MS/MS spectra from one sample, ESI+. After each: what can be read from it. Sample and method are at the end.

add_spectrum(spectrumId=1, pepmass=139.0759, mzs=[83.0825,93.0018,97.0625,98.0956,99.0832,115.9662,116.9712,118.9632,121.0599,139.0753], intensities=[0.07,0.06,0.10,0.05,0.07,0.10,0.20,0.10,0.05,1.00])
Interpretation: C8H11O2+; most likely C8H10O2 as [M+H]+. No structure assigned. Retention time: 8.8 min.

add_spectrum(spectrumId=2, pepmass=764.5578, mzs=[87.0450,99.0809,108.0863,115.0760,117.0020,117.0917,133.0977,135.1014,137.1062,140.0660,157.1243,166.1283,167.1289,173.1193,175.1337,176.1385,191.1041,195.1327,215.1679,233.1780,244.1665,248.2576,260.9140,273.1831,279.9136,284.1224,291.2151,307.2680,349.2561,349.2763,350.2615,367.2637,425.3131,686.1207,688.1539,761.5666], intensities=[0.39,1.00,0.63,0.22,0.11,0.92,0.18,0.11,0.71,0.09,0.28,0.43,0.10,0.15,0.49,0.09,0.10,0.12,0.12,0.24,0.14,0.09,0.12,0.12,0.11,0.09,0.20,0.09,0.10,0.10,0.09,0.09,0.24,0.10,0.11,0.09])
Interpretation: Best ion formula, uncertain: C44H79NO7P+. This scan alone may not settle the call. Retention time: 8.6 min.

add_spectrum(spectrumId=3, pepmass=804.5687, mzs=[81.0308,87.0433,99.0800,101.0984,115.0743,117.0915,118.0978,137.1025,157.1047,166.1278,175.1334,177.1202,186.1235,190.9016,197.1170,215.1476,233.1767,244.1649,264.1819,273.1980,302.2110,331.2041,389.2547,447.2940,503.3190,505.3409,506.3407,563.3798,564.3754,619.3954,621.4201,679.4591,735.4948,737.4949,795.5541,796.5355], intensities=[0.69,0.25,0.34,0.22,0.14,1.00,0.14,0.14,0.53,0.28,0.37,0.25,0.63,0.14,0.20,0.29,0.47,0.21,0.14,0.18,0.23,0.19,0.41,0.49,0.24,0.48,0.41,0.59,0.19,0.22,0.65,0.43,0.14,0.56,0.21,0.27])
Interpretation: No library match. No formula scored well. By mass alone: 117.0915 C6H13O2+. Retention time: 8.7 min.

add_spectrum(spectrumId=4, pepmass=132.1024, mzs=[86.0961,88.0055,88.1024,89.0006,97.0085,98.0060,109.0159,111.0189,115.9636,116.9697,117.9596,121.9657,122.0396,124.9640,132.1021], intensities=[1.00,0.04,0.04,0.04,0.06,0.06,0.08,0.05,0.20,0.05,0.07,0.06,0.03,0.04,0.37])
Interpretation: [M+H]+ of C6H13NO2; a weak lead is Leucine, CC(C)CC(N)C(=O)O or something close to it. Class: Carboxylic acids and derivatives. (p = 0.51). Retention time: 8.8 min.
Chance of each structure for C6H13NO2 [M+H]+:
  Leucine, CC(C)CC(N)C(=O)O, p=0.51
  Isoleucine, CCC(C)C(N)C(=O)O, p=0.07
  something else, p=0.42

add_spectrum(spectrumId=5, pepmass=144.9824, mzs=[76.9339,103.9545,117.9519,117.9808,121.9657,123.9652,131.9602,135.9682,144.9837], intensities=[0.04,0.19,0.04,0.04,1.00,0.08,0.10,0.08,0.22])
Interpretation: Likely inorganic or metal-containing ion. (p = 0.80). Retention time: 8.7 min.

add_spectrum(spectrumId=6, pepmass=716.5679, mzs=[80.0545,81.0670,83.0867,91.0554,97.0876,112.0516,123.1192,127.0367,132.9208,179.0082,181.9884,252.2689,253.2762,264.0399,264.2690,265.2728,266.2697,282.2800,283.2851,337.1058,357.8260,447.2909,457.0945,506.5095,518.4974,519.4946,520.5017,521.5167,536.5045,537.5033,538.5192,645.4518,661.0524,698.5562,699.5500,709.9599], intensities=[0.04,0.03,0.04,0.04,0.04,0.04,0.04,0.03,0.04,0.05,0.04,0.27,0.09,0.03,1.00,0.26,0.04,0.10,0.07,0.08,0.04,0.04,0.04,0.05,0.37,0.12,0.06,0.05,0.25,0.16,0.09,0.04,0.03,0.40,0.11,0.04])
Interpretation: A weak lead: HexCer 34:1;O3, C40H77NO9, [M+H]+. (p = 0.69). Retention time: 8.6 min.

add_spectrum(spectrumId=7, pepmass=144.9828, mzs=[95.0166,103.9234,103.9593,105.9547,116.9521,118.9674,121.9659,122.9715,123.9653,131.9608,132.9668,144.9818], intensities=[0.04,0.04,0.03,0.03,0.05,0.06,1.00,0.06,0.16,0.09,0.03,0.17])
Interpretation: Likely inorganic or metal-containing ion. (p = 0.80). Retention time: 8.6 min.

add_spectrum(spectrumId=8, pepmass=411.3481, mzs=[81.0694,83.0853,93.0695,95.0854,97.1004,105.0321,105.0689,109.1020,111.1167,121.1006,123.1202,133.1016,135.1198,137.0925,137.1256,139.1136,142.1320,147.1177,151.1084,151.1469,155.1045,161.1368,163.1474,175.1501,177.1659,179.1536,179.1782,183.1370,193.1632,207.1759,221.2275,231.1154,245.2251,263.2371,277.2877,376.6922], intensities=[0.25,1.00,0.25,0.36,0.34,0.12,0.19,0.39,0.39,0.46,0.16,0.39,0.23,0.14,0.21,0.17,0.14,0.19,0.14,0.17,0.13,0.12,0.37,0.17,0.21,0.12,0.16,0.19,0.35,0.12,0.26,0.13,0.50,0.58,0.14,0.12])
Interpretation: Best ion formula, uncertain: C25H47O4+. Retention time: 8.6 min.

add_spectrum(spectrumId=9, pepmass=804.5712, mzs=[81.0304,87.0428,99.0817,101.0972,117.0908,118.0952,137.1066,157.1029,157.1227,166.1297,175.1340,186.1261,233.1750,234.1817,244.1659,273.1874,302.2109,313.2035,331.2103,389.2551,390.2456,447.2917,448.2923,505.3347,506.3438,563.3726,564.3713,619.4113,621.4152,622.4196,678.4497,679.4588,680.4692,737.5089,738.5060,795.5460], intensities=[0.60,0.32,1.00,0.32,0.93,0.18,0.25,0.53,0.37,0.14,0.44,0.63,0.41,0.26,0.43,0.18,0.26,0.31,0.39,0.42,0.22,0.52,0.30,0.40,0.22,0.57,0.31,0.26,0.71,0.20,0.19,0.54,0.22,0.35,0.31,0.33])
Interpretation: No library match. No formula scored well. By mass alone: 157.1227 C9H17O2+. Retention time: 8.7 min.

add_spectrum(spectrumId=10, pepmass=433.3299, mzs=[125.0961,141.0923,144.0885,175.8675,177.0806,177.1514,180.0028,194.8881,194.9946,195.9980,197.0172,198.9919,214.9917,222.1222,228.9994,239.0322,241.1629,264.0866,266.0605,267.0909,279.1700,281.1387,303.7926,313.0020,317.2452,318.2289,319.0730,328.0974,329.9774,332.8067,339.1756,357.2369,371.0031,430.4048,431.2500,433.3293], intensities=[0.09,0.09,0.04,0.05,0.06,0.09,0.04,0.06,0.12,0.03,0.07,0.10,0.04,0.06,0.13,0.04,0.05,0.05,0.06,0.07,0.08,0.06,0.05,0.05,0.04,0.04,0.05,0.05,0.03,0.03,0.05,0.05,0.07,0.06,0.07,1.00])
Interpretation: Best ion formula, uncertain: C25H46NaO4+. This ion alone may not settle the call. Retention time: 8.6 min.

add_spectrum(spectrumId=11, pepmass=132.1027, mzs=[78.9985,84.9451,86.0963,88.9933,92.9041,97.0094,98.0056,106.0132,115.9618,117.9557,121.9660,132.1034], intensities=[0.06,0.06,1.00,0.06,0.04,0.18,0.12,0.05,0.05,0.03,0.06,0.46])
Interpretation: [M+H]+ of C6H13NO2; a weak lead is Leucine, CC(C)CC(N)C(=O)O or something close to it. (p = 0.51). Retention time: 8.8 min.
Chance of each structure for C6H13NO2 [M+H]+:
  Leucine, CC(C)CC(N)C(=O)O, p=0.51
  Isoleucine, CCC(C)C(N)C(=O)O, p=0.07
  something else, p=0.42

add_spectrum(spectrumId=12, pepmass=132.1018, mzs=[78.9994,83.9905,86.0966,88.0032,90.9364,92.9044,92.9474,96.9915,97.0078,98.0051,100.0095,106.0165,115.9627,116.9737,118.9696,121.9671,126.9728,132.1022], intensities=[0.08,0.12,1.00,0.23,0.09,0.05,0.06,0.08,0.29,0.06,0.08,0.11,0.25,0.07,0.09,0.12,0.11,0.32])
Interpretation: Best ion formula, uncertain: C6H14NO2+. This scan alone may not settle the call. Retention time: 8.8 min.

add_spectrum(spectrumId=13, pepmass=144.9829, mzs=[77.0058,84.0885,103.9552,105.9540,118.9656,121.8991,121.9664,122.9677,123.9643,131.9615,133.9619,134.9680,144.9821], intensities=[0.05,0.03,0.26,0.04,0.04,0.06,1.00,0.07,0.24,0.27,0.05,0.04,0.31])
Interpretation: Likely inorganic or metal-containing ion. (p = 0.80). Retention time: 8.7 min.

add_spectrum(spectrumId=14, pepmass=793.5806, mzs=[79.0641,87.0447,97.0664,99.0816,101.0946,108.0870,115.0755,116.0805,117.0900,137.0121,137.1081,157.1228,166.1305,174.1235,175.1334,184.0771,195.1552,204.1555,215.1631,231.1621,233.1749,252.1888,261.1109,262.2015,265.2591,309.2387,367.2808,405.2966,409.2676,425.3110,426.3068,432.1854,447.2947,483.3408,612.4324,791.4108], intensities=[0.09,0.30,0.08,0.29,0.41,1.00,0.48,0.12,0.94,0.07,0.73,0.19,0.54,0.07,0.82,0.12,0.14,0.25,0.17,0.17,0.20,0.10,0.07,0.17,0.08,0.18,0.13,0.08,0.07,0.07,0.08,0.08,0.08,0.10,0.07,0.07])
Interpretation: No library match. No formula scored well. By mass alone: 174.1235 C7H16N3O2+, 157.1228 C9H17O2+, 137.1081 C8H13N2+, 115.0755 C6H11O2+, 87.0447 C4H7O2+. Retention time: 8.7 min.

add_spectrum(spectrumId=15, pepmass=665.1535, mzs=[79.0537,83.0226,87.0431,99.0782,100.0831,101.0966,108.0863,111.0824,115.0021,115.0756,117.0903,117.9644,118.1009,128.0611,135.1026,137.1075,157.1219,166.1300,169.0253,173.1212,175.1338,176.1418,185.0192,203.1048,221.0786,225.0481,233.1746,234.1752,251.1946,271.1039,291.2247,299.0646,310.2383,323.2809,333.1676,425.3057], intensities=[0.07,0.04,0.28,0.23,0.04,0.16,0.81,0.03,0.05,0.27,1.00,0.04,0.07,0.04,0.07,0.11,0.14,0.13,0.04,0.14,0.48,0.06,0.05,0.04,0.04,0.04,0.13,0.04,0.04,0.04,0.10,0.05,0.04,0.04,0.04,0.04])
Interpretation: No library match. No formula scored well. By mass alone: 137.1075 C8H13N2+, 115.0756 C6H11O2+, 101.0966 C6H13O+. Retention time: 8.6 min.

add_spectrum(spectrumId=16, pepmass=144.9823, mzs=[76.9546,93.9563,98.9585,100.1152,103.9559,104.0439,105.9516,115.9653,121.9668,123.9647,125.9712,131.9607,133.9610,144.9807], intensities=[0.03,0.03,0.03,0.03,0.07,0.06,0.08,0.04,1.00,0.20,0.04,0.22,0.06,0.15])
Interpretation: Likely inorganic or metal-containing ion. (p = 0.80). Retention time: 8.8 min.

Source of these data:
Source: Homo sapiens
Mass spectrometer: maXis
Study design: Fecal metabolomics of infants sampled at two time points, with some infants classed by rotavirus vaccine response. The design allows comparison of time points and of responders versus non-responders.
Run details: recent antibiotic use: <1 week; clinical group: rotavirus vaccine non-responder; extract: ethanol extraction; material: stool
Title: CMI - UVA Fecal Metabolomics 10.11.2018
MassIVE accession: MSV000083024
